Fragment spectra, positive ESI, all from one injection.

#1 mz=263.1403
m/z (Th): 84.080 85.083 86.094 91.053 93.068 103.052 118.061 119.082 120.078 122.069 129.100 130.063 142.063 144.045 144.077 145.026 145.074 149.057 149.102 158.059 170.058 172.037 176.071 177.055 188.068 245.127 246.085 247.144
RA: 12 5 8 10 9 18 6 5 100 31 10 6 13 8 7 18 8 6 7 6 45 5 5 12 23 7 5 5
Ion formula probably C14H19N2O3+. This spectrum alone may not be enough to confirm it. It comes off at 106 s.
Ranked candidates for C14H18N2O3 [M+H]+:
- COc1cc(C=CC(=O)N2CCNCC2)ccc1O, p=21%
- other, p=79%
Annotated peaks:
- 84.080: C5H10N+
- 86.094: C5H12N+
- 91.053: C7H7+
- 93.068: C7H9+
- 103.052: C8H7+
- 120.078: C8H10N+
- 129.100: C6H13N2O+
- 130.063: C9H8N+
- 142.063: C10H8N+
- 145.026: C9H5O2+
- 145.074: C9H9N2+
- 149.057: C9H9O2+
- 158.059: C10H8NO+
- 170.058: C11H8NO+
- 188.068: C11H10NO2+
- 245.127: C14H17N2O2+

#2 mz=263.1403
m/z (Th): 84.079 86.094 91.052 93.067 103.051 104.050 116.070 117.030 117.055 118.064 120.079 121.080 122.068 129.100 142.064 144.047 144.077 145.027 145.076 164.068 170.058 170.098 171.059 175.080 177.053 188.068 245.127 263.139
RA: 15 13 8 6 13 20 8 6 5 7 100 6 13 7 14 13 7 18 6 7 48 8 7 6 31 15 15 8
Ion formula probably C11H23N2O3S+. This spectrum alone may not be enough to confirm it. It comes off at 108 s.
Ranked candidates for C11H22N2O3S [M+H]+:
- Leu-met, CSCCC(NC(=O)C(N)CC(C)C)C(=O)O, p=23%
- H-Ile-Met-OH, CCC(C)C(N)C(=O)NC(CCSC)C(=O)O, p=4%
- other, p=73%
Annotated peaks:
- 84.079: C5H10N+
- 86.094: C5H12N+
- 91.052: C7H7+
- 116.070: C5H10NO2+
- 118.064: C8H8N+
- 120.079: C8H10N+
- 129.100: C6H13N2O+
- 142.064: C10H8N+
- 144.047: C6H10NOS+
- 145.076: C9H9N2+
- 170.098: C9H16NS+
- 245.127: C11H21N2O2S+
- 263.139: C11H23N2O3S+ (precursor)

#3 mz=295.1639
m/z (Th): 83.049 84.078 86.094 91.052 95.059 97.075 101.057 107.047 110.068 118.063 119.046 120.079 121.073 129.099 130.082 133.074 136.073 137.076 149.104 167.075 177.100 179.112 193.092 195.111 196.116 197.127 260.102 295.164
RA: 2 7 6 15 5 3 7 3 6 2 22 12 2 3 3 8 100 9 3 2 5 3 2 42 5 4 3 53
Likely H-Tyr-Leu-OH, CC(C)CC(NC(=O)C(N)Cc1ccc(O)cc1)C(=O)O or a close isomer (C15H22N2O4, [M+H]+). Class: Carboxylic acids and derivatives. It comes off at 105 s.
Ranked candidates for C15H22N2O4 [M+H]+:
- H-Tyr-Ile-OH, CCC(C)C(NC(=O)C(N)Cc1ccc(O)cc1)C(=O)O, p=15%
- H-Tyr-Leu-OH, CC(C)CC(NC(=O)C(N)Cc1ccc(O)cc1)C(=O)O, p=9%
- other, p=76%
Annotated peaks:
- 86.094: C5H12N+
- 91.052: C7H7+
- 95.059: C5H7N2+
- 101.057: C5H9O2+
- 119.046: C8H7O+
- 120.079: C8H10N+
- 133.074: C8H9N2+
- 136.073: C8H10NO+
- 177.100: C10H13N2O+
- 195.111: C10H15N2O2+
- 197.127: C10H17N2O2+
- 295.164: C15H23N2O4+ (precursor)

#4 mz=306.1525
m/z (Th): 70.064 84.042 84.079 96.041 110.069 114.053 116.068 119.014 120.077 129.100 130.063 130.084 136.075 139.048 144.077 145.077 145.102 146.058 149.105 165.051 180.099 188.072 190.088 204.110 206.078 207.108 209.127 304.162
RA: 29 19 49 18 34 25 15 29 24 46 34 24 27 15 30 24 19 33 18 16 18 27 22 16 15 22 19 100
Small ions: 116.068 C5H10NO2+, 84.079 C5H10N+, 70.064 C4H8N+. Often a marker: 84.079 (lysine or pipecolate immonium), 70.064 (proline immonium); isomers are possible. It comes off at 109 s.

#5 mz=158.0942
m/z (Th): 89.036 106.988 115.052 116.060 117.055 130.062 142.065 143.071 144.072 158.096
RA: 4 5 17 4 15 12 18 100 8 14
C11H12N+; most likely C11H11N as [M+H]+. No structure assigned. It comes off at 110 s.
Annotated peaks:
- 115.052: C9H7+
- 142.065: C10H8N+
- 158.096: C11H12N+ (precursor)

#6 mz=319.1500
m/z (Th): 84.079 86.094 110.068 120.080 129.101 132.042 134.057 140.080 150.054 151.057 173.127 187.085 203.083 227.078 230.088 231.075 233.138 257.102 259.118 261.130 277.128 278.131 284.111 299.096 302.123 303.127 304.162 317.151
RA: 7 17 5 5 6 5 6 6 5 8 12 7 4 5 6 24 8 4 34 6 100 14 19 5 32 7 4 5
Ion formula probably C14H19N6O3+. A better scan would help confirm this. It comes off at 109 s.
Annotated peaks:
- 84.079: C5H10N+
- 86.094: C5H12N+
- 120.080: C8H10N+
- 129.101: C6H13N2O+
- 132.042: C8H6NO+
- 140.080: C6H10N3O+
- 150.054: C8H8NO2+
- 187.085: C11H11N2O+
- 231.075: C12H11N2O3+
- 233.138: C12H17N4O+
- 257.102: C13H13N4O2+
- 259.118: C13H15N4O2+
- 261.130: C13H17N4O2+
- 277.128: C13H17N4O3+
- 284.111: C14H14N5O2+
- 302.123: C14H16N5O3+

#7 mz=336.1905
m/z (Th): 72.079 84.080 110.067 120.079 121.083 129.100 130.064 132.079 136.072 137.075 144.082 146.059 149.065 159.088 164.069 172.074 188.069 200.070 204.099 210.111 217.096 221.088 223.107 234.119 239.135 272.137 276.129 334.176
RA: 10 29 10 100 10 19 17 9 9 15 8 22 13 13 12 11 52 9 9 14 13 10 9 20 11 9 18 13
C17H26N3O4+; most likely C17H25N3O4 as [M+H]+. No structure assigned. A better scan would help confirm this. It comes off at 107 s.
Ranked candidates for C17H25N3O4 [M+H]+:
- Phe-Ala-Val, CC(NC(=O)C(N)Cc1ccccc1)C(=O)NC(C(=O)O)C(C)C, p=7%
- CC(=O)NC(Cc1ccccc1)C(=O)NC(CCCCN)C(=O)O, p=3%
- other, p=90%
Annotated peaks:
- 72.079: C4H10N+
- 84.080: C5H10N+
- 120.079: C8H10N+
- 129.100: C6H13N2O+
- 130.064: C9H8N+
- 132.079: C9H10N+
- 146.059: C9H8NO+
- 164.069: C9H10NO2+
- 172.074: C11H10NO+
- 188.069: C11H10NO2+
- 204.099: C12H14NO2+
- 210.111: C11H16NO3+
- 217.096: C12H13N2O2+
- 221.088: C11H13N2O3+
- 234.119: C12H16N3O2+
- 239.135: C12H19N2O3+
- 272.137: C15H18N3O2+
- 276.129: C14H18N3O3+

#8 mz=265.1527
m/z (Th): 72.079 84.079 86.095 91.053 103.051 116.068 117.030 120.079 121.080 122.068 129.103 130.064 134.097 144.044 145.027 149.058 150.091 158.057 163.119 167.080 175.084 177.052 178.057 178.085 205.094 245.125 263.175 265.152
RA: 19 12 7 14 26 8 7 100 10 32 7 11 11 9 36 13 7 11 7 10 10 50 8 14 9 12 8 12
Ion formula probably C14H21N2O3+. It comes off at 111 s.
Annotated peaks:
- 72.079: C4H10N+
- 84.079: C5H10N+
- 86.095: C5H12N+
- 91.053: C7H7+
- 120.079: C8H10N+
- 130.064: C9H8N+
- 144.044: C9H6NO+
- 145.027: C9H5O2+
- 149.058: C9H9O2+
- 150.091: C9H12NO+
- 167.080: C8H11N2O2+
- 175.084: C10H11N2O+
- 177.052: C10H9O3+
- 178.085: C10H12NO2+
- 205.094: C11H13N2O2+
- 265.152: C14H21N2O3+ (precursor)

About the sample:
Sample origin: Homo sapiens
Instrument: maXis
This injection: material: homogenized human fecal material; method: positive polarity, maXis Q-TOF
Title: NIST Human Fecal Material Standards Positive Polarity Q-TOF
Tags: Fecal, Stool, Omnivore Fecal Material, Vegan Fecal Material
